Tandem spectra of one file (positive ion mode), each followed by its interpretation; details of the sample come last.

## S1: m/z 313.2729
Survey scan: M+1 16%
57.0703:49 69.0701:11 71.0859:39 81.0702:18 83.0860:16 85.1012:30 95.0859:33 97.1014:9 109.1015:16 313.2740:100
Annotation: Tentatively the lipid MG 16:0 (C19H38O4, [M+H-H2O]+). (p = 0.55). Elutes at 14.6 min. Energy setting: 27.5.
Peaks: 57.0703 C4H9+; 69.0701 C5H9+; 71.0859 C5H11+; 81.0702 C6H9+; 83.0860 C6H11+; 85.1012 C6H13+; 95.0859 C7H11+; 97.1014 C7H13+; 109.1015 C8H13+; 313.2740 C19H37O3+ precursor

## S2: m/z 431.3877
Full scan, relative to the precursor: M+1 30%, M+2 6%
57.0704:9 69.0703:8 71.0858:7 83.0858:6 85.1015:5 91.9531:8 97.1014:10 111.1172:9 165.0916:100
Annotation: [M+H]+ of C29H50O2; a weak lead is alpha-Tocopherol, Cc1c(C)c2c(c(C)c1O)CCC(C)(CCCC(C)CCCC(C)CCCC(C)C)O2 or something close to it. Likely class: Prenol lipids. (p = 0.63). Elutes at 15.0 min. Energy setting: 27.5.
Peaks: 57.0704 C4H9+; 69.0703 C5H9+; 71.0858 C5H11+; 83.0858 C6H11+; 85.1015 C6H13+; 97.1014 C7H13+; 111.1172 C8H15+; 165.0916 C10H13O2+
Ranked candidates for C29H50O2 [M+H]+: alpha-Tocopherol, Cc1c(C)c2c(c(C)c1O)CCC(C)(CCCC(C)CCCC(C)CCCC(C)C)O2: 0.63; COc1cc2c(c(C)c1C)OC(C)(CCCC(C)CCCC(C)CCCC(C)C)CC2: 0.03; none of these: 0.34

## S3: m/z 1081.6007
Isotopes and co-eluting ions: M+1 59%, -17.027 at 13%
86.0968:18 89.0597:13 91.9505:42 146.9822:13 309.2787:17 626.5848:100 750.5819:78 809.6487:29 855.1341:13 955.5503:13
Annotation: Low-mass fragments fit 89.0597 C4H9O2+, 86.0968 C5H12N+. Elutes at 15.2 min. Energy setting: 27.5.

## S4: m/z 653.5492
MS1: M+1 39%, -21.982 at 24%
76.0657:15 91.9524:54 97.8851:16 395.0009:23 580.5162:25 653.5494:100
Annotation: Likely inorganic or metal-containing ion. (p = 0.65). Elutes at 16.4 min. Energy setting: 27.5.

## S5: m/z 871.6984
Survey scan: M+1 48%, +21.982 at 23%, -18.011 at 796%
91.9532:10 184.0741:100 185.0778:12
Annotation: Lipid PC 42:2 (C50H96NO8P, [M+H]+); chains and positions are not fixed. The selected precursor is its M+1 isotope peak. (p = 0.93). Elutes at 16.7 min. Energy setting: 27.5.

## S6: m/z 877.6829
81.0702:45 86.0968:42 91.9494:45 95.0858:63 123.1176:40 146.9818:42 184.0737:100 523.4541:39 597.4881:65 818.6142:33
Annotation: Neutral losses: C3H9N to 818.6142. Low-mass fragments fit 123.1176 C9H15+, 95.0858 C7H11+, 86.0968 C5H12N+, 81.0702 C6H9+. The spectrum may be mixed. Elutes at 16.7 min. Energy setting: 27.5.

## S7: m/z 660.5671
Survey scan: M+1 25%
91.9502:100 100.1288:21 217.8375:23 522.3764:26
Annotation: Likely inorganic or metal-containing ion. (p = 0.65). Elutes at 16.7 min. Energy setting: 27.5.

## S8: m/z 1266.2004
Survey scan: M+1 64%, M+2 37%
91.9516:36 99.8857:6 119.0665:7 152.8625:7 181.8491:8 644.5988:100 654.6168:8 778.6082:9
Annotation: Best ion formula, uncertain: C80H158N2NaO6+. Another ion of the same compound would help confirm this. Some main peaks are unassigned, so the spectrum may be mixed. Elutes at 16.8 min. Energy setting: 27.5.

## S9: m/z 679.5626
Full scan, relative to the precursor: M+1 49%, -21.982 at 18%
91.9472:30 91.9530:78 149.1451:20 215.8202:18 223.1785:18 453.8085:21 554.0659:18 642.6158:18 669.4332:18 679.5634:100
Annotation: Likely inorganic or metal-containing ion. (p = 0.65). Elutes at 16.9 min. Energy setting: 27.5.

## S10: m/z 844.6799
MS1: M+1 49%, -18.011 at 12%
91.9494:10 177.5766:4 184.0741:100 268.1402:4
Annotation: C48H95NO8P+; most likely C48H94NO8P as [M+H]+. No structure assigned. Likely class: Glycerophospholipids. (p = 0.84). Elutes at 17.2 min. Energy setting: 27.5.
Peaks: 184.0741 C5H15NO4P+

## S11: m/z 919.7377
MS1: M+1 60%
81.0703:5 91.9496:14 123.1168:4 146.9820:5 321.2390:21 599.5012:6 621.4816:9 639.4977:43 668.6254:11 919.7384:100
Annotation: Best ion formula, uncertain: C57H100NaO7+. Elutes at 17.2 min. Energy setting: 27.5.
Peaks: 81.0703 C6H9+; 123.1168 C9H15+; 321.2390 C18H34NaO3+; 919.7384 C57H100NaO7+ precursor

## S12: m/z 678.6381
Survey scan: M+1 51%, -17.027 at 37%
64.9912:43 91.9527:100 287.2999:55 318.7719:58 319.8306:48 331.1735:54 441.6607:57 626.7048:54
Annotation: Likely inorganic or metal-containing ion. (p = 0.65). Elutes at 17.9 min. Energy setting: 27.5.

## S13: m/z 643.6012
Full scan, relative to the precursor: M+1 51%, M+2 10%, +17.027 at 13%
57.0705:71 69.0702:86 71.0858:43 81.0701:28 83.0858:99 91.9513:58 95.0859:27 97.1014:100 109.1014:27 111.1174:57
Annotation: Best ion formula, uncertain: C41H80NaO3+. Another ion of the same compound would help confirm this. (p = 0.86). Elutes at 17.9 min. Energy setting: 27.5.
Peaks: 57.0705 C4H9+; 69.0702 C5H9+; 71.0858 C5H11+; 81.0701 C6H9+; 83.0858 C6H11+; 95.0859 C7H11+; 97.1014 C7H13+; 109.1014 C8H13+; 111.1174 C8H15+

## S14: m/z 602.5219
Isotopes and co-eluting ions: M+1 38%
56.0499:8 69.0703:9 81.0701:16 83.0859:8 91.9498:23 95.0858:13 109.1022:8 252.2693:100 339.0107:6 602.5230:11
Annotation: Low-mass fragments fit 109.1022 C8H13+, 95.0858 C7H11+, 83.0859 C6H11+, 81.0701 C6H9+, 69.0703 C5H9+, 56.0499 C3H6N+. Elutes at 18.0 min. Energy setting: 27.5.

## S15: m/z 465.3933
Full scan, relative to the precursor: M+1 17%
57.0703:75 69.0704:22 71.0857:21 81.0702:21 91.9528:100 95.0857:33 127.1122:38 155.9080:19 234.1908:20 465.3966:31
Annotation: Low-mass fragments fit 95.0857 C7H11+, 81.0702 C6H9+, 71.0857 C5H11+, 69.0704 C5H9+, 57.0703 C4H9+. Elutes at 18.1 min. Energy setting: 27.5.

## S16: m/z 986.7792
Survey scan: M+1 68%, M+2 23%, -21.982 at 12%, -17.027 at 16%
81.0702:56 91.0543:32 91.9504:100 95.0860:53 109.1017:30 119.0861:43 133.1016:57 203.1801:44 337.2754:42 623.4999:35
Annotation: Low-mass fragments fit 133.1016 C10H13+, 119.0861 C9H11+, 109.1017 C8H13+, 95.0860 C7H11+, 91.0543 C7H7+, 81.0702 C6H9+. Elutes at 18.4 min. Energy setting: 27.5.

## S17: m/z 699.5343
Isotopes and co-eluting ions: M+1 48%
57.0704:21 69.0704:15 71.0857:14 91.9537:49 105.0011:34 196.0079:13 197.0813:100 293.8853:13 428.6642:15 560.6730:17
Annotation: Low-mass fragments fit 71.0857 C5H11+, 69.0704 C5H9+, 57.0704 C4H9+. Elutes at 18.4 min. Energy setting: 27.5.

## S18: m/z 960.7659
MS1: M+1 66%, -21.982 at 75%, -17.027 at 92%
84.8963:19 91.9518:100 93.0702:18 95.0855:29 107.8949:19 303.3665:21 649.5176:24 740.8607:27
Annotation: Low-mass fragments fit 95.0855 C7H11+, 93.0702 C7H9+. Elutes at 18.6 min. Energy setting: 27.5.

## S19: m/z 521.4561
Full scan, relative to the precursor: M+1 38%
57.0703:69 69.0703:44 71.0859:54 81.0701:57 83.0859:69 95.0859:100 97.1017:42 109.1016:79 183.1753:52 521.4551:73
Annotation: C33H61O4+; most likely C33H62O5 as [M+H-H2O]+. No structure assigned. Likely class: Glycerolipids. (p = 0.90). Elutes at 18.7 min. Energy setting: 27.5.
Peaks: 57.0703 C4H9+; 69.0703 C5H9+; 71.0859 C5H11+; 81.0701 C6H9+; 83.0859 C6H11+; 95.0859 C7H11+; 97.1017 C7H13+; 109.1016 C8H13+; 183.1753 C12H23O+; 521.4551 C33H61O4+ precursor

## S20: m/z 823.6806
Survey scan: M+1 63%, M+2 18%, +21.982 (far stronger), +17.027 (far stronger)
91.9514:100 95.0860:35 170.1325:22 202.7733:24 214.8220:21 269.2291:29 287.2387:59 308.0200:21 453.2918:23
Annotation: Best ion formula, uncertain: C53H91O6+. Some main peaks are unassigned, so the spectrum may be mixed. Elutes at 18.7 min. Energy setting: 27.5.

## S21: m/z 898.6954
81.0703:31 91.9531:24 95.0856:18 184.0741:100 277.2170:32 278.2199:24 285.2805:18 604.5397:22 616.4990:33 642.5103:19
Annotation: Low-mass fragments fit 95.0856 C7H11+, 81.0703 C6H9+. The spectrum may be mixed. Elutes at 18.7 min. Energy setting: 27.5.

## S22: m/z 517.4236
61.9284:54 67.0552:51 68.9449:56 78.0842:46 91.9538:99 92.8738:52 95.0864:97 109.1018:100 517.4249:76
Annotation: Best ion formula, uncertain: C31H58NaO4+. Another ion of the same compound would help confirm this. Elutes at 19.0 min. Energy setting: 27.5.

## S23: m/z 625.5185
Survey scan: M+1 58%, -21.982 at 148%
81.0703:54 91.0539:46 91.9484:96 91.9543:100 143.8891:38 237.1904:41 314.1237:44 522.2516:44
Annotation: Best ion formula, uncertain: C39H70NaO4+. Another ion of the same compound would help confirm this. Some main peaks are unassigned, so the spectrum may be mixed. Elutes at 19.1 min. Energy setting: 27.5.

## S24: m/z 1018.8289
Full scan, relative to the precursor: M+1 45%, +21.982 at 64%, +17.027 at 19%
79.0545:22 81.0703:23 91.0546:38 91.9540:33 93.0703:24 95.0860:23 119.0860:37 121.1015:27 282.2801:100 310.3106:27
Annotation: Low-mass fragments fit 121.1015 C9H13+, 119.0860 C9H11+, 95.0860 C7H11+, 93.0703 C7H9+, 91.0546 C7H7+, 81.0703 C6H9+, 79.0545 C6H7+. Elutes at 19.1 min. Energy setting: 27.5.

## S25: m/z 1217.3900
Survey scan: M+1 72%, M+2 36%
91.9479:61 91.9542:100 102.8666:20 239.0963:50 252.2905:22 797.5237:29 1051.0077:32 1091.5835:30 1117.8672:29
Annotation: Likely siloxane background ion. This scan alone may not settle the call. (p = 0.93). Elutes at 19.2 min. Energy setting: 27.5.

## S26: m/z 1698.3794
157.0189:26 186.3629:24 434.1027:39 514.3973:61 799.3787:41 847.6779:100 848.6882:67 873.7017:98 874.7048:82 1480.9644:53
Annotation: Best ion formula, uncertain: C110H185O12+. Another ion of the same compound would help confirm this. Some main peaks are unassigned, so the spectrum may be mixed. Elutes at 19.3 min. Energy setting: 27.5.

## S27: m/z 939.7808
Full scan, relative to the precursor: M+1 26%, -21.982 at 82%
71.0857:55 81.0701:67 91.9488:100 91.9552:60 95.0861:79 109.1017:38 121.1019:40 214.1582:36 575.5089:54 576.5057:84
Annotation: Best ion formula, uncertain: C59H104NO7+. The selected precursor is its M+1 isotope peak. (p = 0.70). Elutes at 19.4 min. Energy setting: 27.5.

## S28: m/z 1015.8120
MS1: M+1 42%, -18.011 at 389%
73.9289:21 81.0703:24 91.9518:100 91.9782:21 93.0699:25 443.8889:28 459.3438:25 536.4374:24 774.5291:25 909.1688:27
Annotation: Low-mass fragments fit 93.0699 C7H9+, 81.0703 C6H9+. Elutes at 19.5 min. Energy setting: 27.5.

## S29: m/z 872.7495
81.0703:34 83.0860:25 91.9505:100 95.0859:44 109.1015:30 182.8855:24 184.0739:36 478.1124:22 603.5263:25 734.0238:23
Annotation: Low-mass fragments fit 109.1015 C8H13+, 95.0859 C7H11+, 83.0860 C6H11+, 81.0703 C6H9+. Elutes at 19.5 min. Energy setting: 27.5.

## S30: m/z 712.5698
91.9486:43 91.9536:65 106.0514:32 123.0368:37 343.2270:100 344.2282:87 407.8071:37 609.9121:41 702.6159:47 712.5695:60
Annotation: Best ion formula, uncertain: C47H76NaO3+. The selected precursor is its M+1 isotope peak. Elutes at 19.6 min. Energy setting: 27.5.

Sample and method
Organism: Mus musculus
MS platform: Thermo Q Exactive Orbitrap
Treatment: vehicle
Material: blood plasma
Medium: high-fat diet
This injection: chromatography: Reversed phase; Thermo Acclaim C30 (150 x 2.1mm,3um)
Title: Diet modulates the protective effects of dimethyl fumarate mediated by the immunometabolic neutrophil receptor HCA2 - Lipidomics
